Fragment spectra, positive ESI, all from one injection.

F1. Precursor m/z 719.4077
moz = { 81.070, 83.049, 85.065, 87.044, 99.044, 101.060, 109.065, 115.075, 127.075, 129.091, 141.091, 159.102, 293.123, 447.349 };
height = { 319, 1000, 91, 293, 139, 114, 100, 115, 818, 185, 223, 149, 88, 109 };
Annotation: By mass alone: 141.091 C8H13O2+, 127.075 C7H11O2+, 87.044 C4H7O2+, 83.049 C5H7O+, 81.070 C6H9+. It comes off at 10.4 min.

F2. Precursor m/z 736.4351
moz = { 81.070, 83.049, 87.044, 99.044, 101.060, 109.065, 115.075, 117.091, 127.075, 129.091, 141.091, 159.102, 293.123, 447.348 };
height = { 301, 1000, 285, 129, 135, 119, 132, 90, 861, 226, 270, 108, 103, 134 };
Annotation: By mass alone: 141.091 C8H13O2+, 127.075 C7H11O2+, 87.044 C4H7O2+, 83.049 C5H7O+, 81.070 C6H9+. It comes off at 10.4 min.

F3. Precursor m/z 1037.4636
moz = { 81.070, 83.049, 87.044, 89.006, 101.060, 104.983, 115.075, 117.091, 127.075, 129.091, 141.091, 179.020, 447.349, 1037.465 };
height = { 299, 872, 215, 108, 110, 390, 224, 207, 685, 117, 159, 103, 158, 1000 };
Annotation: By mass alone: 127.075 C7H11O2+, 117.091 C6H13O2+, 87.044 C4H7O2+, 83.049 C5H7O+, 81.070 C6H9+. It comes off at 10.4 min.

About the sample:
Source given for the study: environmental samples
MS platform: Q Exactive
Preparation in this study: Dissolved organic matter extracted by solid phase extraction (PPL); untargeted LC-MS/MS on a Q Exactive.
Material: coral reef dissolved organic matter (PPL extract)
Setting: coral reef incubation experiment
Extract: solid phase extraction PPL
Study: Coral reef DOM - REACTOME Hawaii 2017
Repository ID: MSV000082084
